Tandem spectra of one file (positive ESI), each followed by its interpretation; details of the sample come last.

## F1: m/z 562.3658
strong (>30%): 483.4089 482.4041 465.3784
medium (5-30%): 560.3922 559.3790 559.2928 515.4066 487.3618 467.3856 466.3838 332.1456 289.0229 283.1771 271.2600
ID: Ion formula probably C25H56NO10S+. This ion alone may not settle the call. tR 7.0 min.

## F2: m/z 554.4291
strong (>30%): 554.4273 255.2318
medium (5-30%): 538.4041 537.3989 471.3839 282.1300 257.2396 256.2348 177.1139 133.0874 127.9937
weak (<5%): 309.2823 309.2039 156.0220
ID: [M+NH4]+ of C28H56O9; a weak lead is CCCCCCCCCCCCCC(=O)OCCOCCOCCOCCOCCOCCOCCO or something close to it. A better scan would help confirm this. tR 7.0 min.
Peak formulas, by exact mass: m/z 255.2318 C16H31O2+; m/z 537.3989 C28H57O9+ (NH3 lost); m/z 554.4273 precursor
Ranked candidates for C28H56O9 [M+NH4]+: CCCCCCCCCCCCCC(=O)OCCOCCOCCOCCOCCOCCOCCO 0.65; none of these 0.35

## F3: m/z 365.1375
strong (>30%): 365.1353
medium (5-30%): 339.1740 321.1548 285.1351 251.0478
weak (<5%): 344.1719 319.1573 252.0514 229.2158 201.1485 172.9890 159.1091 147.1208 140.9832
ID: Ion formula probably C20H22NaO5+. This ion alone may not settle the call. tR 7.0 min.

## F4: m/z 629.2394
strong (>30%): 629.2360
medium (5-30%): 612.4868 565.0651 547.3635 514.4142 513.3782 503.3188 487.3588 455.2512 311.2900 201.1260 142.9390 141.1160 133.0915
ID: Ion formula probably C36H37O10+. This ion alone may not settle the call. Much of the strong signal is not assigned to this ion. tR 7.0 min.

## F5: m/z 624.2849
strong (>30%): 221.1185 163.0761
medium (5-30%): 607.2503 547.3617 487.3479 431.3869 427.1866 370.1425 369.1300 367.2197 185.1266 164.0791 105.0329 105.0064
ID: Ion formula probably C34H42NO10+. A better scan would help confirm this. tR 7.0 min.
Peak formulas, by exact mass: m/z 105.0329 C7H5O+; m/z 163.0761 C10H11O2+; m/z 369.1300 C21H21O6+; m/z 370.1425 C24H20NO3+; m/z 427.1866 C28H27O4+; m/z 607.2503 C34H39O10+ (NH3 lost)

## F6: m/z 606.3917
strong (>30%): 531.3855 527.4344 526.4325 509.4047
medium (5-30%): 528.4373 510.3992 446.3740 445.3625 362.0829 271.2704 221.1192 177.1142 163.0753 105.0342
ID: Ion formula probably C27H60NO11S+. A better scan would help confirm this. tR 7.0 min.

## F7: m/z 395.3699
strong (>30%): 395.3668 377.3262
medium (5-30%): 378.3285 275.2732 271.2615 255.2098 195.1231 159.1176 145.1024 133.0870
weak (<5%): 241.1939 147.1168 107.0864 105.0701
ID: Ion formula probably C29H47+. A better scan would help confirm this. tR 7.0 min.

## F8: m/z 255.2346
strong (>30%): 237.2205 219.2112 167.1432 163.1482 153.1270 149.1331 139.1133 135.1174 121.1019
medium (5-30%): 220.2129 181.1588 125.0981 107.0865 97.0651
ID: Ion formula probably C16H31O2+. tR 7.2 min.
Peak formulas, by exact mass: m/z 97.0651 C6H9O+; m/z 107.0865 C8H11+; m/z 121.1019 C9H13+; m/z 135.1174 C10H15+; m/z 153.1270 C10H17O+; m/z 167.1432 C11H19O+ (C5H12O lost); m/z 181.1588 C12H21O+ (C4H10O lost); m/z 219.2112 C16H27+ (2 H2O lost); m/z 237.2205 C16H29O+ (H2O lost)

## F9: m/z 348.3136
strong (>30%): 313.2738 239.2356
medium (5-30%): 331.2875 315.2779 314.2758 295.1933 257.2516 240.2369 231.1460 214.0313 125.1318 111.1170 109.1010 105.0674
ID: Tentatively the lipid MG 16:0 (C19H38O4, [M+NH4]+). tR 7.2 min.
Peak formulas, by exact mass: m/z 105.0674 C8H9+; m/z 109.1010 C8H13+; m/z 111.1170 C8H15+; m/z 125.1318 C9H17+; m/z 239.2356 C16H31O+; m/z 313.2738 C19H37O3+ (H2O + NH3 lost)

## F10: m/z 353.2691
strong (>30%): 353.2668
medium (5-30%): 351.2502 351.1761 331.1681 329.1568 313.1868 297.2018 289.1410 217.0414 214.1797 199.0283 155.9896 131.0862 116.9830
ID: Ion formula probably C19H38NaO4+. This ion alone may not settle the call. tR 7.2 min.

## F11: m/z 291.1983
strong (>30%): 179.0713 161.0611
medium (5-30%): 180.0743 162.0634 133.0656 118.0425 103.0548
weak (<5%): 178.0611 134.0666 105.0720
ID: Best structure, with high confidence: Octinoxate, CCCCC(CC)COC(=O)C=Cc1ccc(OC)cc1 (C18H26O3, [M+H]+). tR 7.2 min.

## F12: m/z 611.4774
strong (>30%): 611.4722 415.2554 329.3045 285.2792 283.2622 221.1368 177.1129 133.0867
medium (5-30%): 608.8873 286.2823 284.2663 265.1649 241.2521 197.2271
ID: Ion formula probably C32H67O10+. A better scan would help confirm this. tR 7.3 min.
Peak formulas, by exact mass: m/z 133.0867 C6H13O3+; m/z 177.1129 C8H17O4+; m/z 197.2271 C14H29+; m/z 221.1368 C10H21O5+; m/z 241.2521 C16H33O+; m/z 265.1649 C12H25O6+; m/z 283.2622 C18H35O2+; m/z 285.2792 C18H37O2+; m/z 329.3045 C20H41O3+; m/z 415.2554 C18H39O10+; m/z 611.4722 precursor
Ranked candidates for C32H66O10 [M+H]+: CCCCCCCCCCCCCCOCCOCCOCCOCCOCCOCCOCCOCCOCCO 0.24; CC(C)(C)OCCCCCCCCCCCCOCCOCCOCCOCCOCCOCCOCCOCCO 0.04; CCCCCCCCCCCCOCCC(C)OCCOCCOCCOCCOCCOCCOCCOCCO 0.03; none of these 0.69

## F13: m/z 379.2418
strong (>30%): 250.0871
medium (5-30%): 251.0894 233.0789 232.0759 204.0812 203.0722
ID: Likely Octocrylene, CCCCC(CC)COC(=O)C(C#N)=C(c1ccccc1)c1ccccc1 (C24H27NO2, [M+NH4]+). Class: Benzene and substituted derivatives. tR 7.3 min.
Peak formulas, by exact mass: m/z 204.0812 C15H10N+; m/z 250.0871 C16H12NO2+
Ranked candidates for C24H27NO2 [M+NH4]+: Octocrylene, CCCCC(CC)COC(=O)C(C#N)=C(c1ccccc1)c1ccccc1 0.78; octan-2-yl 2-cyano-3,3-diphenylprop-2-enoate, CCCCCCC(C)OC(=O)C(C#N)=C(c1ccccc1)c1ccccc1 0.04; none of these 0.18

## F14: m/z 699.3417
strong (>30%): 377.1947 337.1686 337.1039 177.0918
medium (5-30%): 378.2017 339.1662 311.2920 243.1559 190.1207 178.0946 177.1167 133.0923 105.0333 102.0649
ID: Ion formula probably C38H51O12+. This ion alone may not settle the call. tR 7.3 min.
Peak formulas, by exact mass: m/z 105.0333 C7H5O+; m/z 177.0918 C11H13O2+; m/z 243.1559 C13H23O4+; m/z 311.2920 C20H39O2+; m/z 337.1039 C20H17O5+; m/z 339.1662 C14H27O9+; m/z 377.1947 C21H29O6+

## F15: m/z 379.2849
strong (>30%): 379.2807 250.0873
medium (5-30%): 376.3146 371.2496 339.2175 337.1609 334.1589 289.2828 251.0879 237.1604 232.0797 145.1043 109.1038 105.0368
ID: The ion is C21H40NaO4+. This ion alone may not settle the call. tR 7.3 min.

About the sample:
Species: Homo sapiens
Instrument: maXis
Study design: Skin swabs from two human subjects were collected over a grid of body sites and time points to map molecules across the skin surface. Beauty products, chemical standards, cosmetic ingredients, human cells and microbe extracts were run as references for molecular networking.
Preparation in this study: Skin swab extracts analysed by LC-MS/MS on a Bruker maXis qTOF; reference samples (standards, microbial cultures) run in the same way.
Sample: material: skin swab
Study: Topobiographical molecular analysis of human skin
